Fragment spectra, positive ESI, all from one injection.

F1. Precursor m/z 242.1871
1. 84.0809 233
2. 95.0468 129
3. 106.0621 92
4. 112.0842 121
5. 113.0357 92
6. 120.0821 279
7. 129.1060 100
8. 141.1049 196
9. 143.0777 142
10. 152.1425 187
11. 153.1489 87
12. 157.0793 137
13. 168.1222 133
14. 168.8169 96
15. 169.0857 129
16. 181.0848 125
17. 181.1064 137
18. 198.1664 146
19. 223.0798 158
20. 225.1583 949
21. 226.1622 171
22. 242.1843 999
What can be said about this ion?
Ion formula C12H24N3O2+; adduct and structure open. A better scan would help confirm this. RT 5.9 min.

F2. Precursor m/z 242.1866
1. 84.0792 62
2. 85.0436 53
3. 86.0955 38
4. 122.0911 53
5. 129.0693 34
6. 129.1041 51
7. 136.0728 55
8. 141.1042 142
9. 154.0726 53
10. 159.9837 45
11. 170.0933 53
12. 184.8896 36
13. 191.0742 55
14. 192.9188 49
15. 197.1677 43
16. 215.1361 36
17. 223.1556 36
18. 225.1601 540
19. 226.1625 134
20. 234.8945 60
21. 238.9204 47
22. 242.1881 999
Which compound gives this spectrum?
C12H24N3O2+; most likely C12H23N3O2 as [M+H]+. No structure assigned. A better scan would help confirm this. Estimated probability 0.80. RT 5.9 min.
Peak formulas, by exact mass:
84.0792 C5H10N+
86.0955 C5H12N+
122.0911 C3H12N3O2+
129.0693 C10H9+
170.0933 C7H12N3O2+
225.1601 C12H21N2O2+
242.1881 C12H24N3O2+ precursor

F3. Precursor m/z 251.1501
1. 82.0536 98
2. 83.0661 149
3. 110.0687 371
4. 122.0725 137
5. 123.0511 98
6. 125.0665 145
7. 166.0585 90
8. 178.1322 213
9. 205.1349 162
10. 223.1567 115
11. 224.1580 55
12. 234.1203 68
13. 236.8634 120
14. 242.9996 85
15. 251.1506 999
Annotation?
Ion formula probably C12H19N4O2+. A better scan would help confirm this. RT 6.0 min.

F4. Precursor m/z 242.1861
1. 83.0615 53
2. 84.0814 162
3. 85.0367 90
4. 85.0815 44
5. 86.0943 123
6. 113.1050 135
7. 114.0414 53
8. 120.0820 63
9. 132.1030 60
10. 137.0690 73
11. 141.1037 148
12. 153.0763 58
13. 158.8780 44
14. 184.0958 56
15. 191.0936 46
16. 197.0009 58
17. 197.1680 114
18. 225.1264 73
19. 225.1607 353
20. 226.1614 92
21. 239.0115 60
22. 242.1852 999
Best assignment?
Ion formula C12H24N3O2+; adduct and structure open. A better scan would help confirm this. RT 6.0 min.

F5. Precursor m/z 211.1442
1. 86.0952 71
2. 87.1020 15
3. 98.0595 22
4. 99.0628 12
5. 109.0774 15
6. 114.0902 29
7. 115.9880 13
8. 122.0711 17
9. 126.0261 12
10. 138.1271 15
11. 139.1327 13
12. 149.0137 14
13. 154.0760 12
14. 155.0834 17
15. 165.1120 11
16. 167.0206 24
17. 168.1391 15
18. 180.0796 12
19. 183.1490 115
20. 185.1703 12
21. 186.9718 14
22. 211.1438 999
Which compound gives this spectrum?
[M+H]+ of C11H18N2O2; a weak lead is Cyclo(proline-leucine), CC(C)CC1NC(=O)C2CCCN2C1=O or something close to it. Class: Carboxylic acids and derivatives. Estimated probability 0.55. RT 6.0 min.
Peak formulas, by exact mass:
86.0952 C5H12N+
98.0595 C5H8NO+
109.0774 C6H9N2+
114.0902 C6H12NO+
138.1271 C9H16N+
168.1391 C10H18NO+
183.1490 C10H19N2O+
211.1438 C11H19N2O2+ precursor
Ranked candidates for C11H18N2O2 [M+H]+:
Cyclo(proline-leucine), CC(C)CC1NC(=O)C2CCCN2C1=O 0.34
CCCCC1NC(=O)C2CCCN2C1=O 0.06
not listed 0.60

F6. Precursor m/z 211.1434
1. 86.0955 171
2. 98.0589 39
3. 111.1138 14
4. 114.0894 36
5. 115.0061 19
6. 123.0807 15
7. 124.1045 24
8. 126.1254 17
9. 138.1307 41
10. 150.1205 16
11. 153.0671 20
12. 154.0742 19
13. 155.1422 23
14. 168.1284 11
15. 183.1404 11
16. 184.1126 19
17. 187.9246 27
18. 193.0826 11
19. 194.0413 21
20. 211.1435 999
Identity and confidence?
C11H19N2O2+; most likely C11H18N2O2 as [M+H]+. No structure assigned. Class: Carboxylic acids and derivatives. Estimated probability 0.80. RT 6.1 min.
Peak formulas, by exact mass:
86.0955 C5H12N+
98.0589 C5H8NO+
114.0894 C6H12NO+
123.0807 C8H11O+
153.0671 C7H9N2O2+
155.1422 C10H19O+
211.1435 C11H19N2O2+ precursor
Ranked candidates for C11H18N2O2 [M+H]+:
Cyclo(proline-leucine), CC(C)CC1NC(=O)C2CCCN2C1=O 0.34
CCCCC1NC(=O)C2CCCN2C1=O 0.07
not listed 0.59

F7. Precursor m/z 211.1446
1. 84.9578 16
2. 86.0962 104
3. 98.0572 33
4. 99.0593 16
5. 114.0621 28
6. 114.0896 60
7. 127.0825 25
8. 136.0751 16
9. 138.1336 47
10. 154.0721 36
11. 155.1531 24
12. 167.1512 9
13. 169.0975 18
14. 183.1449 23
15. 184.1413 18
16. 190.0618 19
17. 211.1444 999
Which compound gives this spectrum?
Likely Cyclo(proline-leucine), CC(C)CC1NC(=O)C2CCCN2C1=O or a close isomer (C11H18N2O2, [M+H]+). Class: Carboxylic acids and derivatives. Estimated probability 0.70. RT 6.1 min.
Peak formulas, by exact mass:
86.0962 C5H12N+
114.0896 C6H12NO+
136.0751 C8H10NO+
155.1531 C9H19N2+
169.0975 C8H13N2O2+
211.1444 C11H19N2O2+ precursor
Ranked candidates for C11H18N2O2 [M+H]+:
Cyclo(proline-leucine), CC(C)CC1NC(=O)C2CCCN2C1=O 0.43
CCCCC1NC(=O)C2CCCN2C1=O 0.09
not listed 0.48

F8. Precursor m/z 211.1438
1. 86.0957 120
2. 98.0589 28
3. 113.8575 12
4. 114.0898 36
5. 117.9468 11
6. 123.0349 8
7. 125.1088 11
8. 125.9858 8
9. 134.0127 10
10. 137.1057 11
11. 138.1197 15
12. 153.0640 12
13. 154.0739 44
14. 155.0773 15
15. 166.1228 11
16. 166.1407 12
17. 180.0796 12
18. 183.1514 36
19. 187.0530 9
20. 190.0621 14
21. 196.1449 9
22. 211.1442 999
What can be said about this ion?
[M+H]+ of C11H18N2O2; a weak lead is Cyclo(proline-leucine), CC(C)CC1NC(=O)C2CCCN2C1=O or something close to it. Class: Carboxylic acids and derivatives. Estimated probability 0.57. RT 6.2 min.
Peak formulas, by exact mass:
86.0957 C5H12N+
98.0589 C5H8NO+
114.0898 C6H12NO+
137.1057 C8H13N2+
153.0640 C7H9N2O2+
166.1228 C10H16NO+
211.1442 C11H19N2O2+ precursor
Ranked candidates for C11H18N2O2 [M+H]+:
Cyclo(proline-leucine), CC(C)CC1NC(=O)C2CCCN2C1=O 0.57
CCCCC1NC(=O)C2CCCN2C1=O 0.07
not listed 0.36

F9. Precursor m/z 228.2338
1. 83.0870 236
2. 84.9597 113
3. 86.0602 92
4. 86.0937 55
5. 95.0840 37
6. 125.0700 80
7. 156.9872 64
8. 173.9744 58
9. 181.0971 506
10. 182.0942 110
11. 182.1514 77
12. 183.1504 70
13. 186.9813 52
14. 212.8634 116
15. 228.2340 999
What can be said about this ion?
Ion formula probably C14H30NO+. A better scan would help confirm this. RT 6.2 min.

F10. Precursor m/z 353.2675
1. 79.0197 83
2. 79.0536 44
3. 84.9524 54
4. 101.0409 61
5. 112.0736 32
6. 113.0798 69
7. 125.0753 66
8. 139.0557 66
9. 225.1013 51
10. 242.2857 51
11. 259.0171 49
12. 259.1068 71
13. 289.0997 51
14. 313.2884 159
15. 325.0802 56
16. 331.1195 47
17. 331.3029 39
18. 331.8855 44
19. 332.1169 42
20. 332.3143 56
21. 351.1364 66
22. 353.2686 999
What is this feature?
Ion formula C19H38NaO4+; adduct and structure open. Another ion of the same compound would help confirm this. RT 6.2 min.

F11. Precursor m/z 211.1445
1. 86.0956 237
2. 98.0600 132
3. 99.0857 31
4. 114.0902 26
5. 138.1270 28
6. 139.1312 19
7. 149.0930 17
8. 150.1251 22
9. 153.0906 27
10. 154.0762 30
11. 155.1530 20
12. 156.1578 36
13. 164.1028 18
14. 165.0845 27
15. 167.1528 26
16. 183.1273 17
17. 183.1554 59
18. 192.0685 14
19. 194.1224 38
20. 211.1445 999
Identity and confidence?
C11H19N2O2+; most likely C11H18N2O2 as [M+H]+. No structure assigned. Class: Carboxylic acids and derivatives. Estimated probability 0.87. RT 6.2 min.
Peak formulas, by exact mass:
86.0956 C5H12N+
98.0600 C5H8NO+
114.0902 C6H12NO+
138.1270 C9H16N+
153.0906 C9H13O2+
155.1530 C9H19N2+
167.1528 C10H19N2+
211.1445 C11H19N2O2+ precursor
Ranked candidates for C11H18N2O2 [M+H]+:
Cyclo(proline-leucine), CC(C)CC1NC(=O)C2CCCN2C1=O 0.21
CCCCC1NC(=O)C2CCCN2C1=O 0.07
not listed 0.72

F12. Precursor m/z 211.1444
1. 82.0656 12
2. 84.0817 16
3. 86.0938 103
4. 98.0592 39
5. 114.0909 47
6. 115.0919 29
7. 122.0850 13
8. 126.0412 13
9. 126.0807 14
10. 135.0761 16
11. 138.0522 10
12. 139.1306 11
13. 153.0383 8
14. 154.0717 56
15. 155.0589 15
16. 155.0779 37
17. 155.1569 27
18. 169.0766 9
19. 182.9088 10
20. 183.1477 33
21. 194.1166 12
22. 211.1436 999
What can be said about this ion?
Ion formula C11H19N2O2+; adduct and structure open. RT 6.2 min.

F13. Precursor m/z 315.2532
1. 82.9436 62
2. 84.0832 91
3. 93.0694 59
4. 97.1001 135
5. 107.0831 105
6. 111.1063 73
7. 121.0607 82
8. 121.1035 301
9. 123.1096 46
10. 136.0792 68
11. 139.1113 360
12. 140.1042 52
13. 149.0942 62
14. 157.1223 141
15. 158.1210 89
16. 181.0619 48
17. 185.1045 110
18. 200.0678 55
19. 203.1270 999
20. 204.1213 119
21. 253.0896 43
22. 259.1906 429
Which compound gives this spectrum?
Tentatively Dibutyl sebacate, CCCCOC(=O)CCCCCCCCC(=O)OCCCC (C18H34O4, [M+H]+). Class: Fatty Acyls. Estimated probability 0.57. RT 6.3 min.
Peak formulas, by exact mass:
93.0694 C7H9+
97.1001 C7H13+
139.1113 C9H15O+
149.0942 C10H13O+
157.1223 C9H17O2+
203.1270 C10H19O4+
259.1906 C14H27O4+
Ranked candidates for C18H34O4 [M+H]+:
Dibutyl sebacate, CCCCOC(=O)CCCCCCCCC(=O)OCCCC 0.57
10-O-butan-2-yl 1-O-butyl decanedioate, CCCCOC(=O)CCCCCCCCC(=O)OC(C)CC 0.04
10-octoxy-10-oxodecanoic acid, CCCCCCCCOC(=O)CCCCCCCCC(=O)O 0.04
not listed 0.35

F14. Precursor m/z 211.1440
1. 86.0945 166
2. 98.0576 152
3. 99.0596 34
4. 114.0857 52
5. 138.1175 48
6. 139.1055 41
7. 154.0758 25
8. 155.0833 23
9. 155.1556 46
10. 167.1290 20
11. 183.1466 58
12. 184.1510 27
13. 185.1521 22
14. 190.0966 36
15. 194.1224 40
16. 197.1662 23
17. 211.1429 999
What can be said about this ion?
Ion formula C11H19N2O2+; adduct and structure open. RT 6.3 min.

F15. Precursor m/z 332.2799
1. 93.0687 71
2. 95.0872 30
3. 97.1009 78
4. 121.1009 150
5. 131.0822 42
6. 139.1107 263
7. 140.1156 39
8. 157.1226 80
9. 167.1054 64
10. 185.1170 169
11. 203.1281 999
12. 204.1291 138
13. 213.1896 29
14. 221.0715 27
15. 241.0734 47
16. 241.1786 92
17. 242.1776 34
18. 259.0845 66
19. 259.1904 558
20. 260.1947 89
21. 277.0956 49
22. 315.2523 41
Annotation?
[M+NH4]+ of C18H34O4, probably Dibutyl sebacate, CCCCOC(=O)CCCCCCCCC(=O)OCCCC. Class: Fatty Acyls. Estimated probability 0.78. RT 6.3 min.
Peak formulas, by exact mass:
93.0687 C7H9+
97.1009 C7H13+
121.1009 C9H13+
139.1107 C9H15O+
157.1226 C9H17O2+ (*CCCCC(=O)OCCCC)
167.1054 C10H15O2+
203.1281 C10H19O4+
259.1904 C14H27O4+ (*OC(=O)CCCCCCCCC(=O)OCCCC)
315.2523 C18H35O4+
Ranked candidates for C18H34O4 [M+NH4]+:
Dibutyl sebacate, CCCCOC(=O)CCCCCCCCC(=O)OCCCC 0.78
1-O-butyl 10-O-(2-methylpropyl) decanedioate, CCCCOC(=O)CCCCCCCCC(=O)OCC(C)C 0.06
10-octoxy-10-oxodecanoic acid, CCCCCCCCOC(=O)CCCCCCCCC(=O)O 0.04
not listed 0.12

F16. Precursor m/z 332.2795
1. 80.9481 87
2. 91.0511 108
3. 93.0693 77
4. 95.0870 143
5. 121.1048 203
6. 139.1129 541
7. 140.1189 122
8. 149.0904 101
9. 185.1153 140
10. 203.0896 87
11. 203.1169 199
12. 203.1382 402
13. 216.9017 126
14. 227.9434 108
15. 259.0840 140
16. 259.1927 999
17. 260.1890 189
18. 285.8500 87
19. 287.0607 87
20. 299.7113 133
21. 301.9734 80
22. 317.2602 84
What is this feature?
Ion formula probably C18H38NO4+. RT 6.3 min.

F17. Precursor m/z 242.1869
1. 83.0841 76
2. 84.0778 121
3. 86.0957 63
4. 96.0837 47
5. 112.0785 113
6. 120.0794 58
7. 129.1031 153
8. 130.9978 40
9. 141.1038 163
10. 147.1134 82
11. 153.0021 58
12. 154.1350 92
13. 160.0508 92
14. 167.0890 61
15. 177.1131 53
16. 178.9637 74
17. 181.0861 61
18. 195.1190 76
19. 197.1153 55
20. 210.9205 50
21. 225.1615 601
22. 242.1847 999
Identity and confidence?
C12H24N3O2+; most likely C12H23N3O2 as [M+H]+. No structure assigned. A better scan would help confirm this. Estimated probability 0.72. RT 6.5 min.
Peak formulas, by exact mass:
83.0841 C6H11+
86.0957 C5H12N+
120.0794 C8H10N+
129.1031 C6H13N2O+
147.1134 C6H15N2O2+
225.1615 C12H21N2O2+
242.1847 C12H24N3O2+ precursor

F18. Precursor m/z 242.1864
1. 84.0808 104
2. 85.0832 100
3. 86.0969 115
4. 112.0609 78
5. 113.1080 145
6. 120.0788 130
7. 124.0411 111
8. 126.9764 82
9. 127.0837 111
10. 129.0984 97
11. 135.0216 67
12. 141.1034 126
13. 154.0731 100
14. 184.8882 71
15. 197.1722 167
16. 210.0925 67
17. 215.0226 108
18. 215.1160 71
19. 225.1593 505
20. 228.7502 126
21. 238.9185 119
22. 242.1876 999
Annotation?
Ion formula probably C12H24N3O2+. RT 6.5 min.

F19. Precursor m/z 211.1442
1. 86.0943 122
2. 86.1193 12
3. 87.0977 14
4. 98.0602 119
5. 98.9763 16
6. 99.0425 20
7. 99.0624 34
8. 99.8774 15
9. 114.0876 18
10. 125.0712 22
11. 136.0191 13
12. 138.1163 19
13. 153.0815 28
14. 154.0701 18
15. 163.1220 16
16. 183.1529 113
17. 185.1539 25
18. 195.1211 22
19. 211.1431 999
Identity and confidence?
C11H19N2O2+; most likely C11H18N2O2 as [M+H]+. No structure assigned. RT 6.5 min.

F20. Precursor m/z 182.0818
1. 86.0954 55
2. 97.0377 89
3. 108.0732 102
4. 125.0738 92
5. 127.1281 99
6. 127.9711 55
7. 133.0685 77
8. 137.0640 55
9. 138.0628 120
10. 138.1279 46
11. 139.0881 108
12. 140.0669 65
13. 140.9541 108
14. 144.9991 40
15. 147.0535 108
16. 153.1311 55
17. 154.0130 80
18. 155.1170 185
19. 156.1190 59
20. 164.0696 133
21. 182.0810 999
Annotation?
Ion formula C9H12NO3+; adduct and structure open. A better scan would help confirm this. RT 6.5 min.

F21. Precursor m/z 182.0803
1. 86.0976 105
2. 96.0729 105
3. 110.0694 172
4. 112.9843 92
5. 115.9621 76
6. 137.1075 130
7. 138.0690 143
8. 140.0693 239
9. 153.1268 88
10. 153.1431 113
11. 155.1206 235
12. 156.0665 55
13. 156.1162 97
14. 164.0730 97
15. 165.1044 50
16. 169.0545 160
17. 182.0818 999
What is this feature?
Ion formula probably C9H12NO3+. A better scan would help confirm this. RT 6.6 min.

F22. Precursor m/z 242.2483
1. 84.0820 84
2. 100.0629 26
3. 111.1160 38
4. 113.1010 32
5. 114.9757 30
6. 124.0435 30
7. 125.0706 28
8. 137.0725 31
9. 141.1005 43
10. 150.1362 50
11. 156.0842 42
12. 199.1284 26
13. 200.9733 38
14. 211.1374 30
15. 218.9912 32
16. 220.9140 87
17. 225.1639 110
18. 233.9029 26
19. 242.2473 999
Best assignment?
Ion formula C15H32NO+; adduct and structure open. A better scan would help confirm this. RT 6.7 min.

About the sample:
Organism listed for the study: Escherichia coli
Mass spectrometer: maXis 4G
This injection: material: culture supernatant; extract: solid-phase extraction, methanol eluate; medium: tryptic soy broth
Data set: AMG Bloom Attack
Tags: bacteria, cultures, bloom
Repository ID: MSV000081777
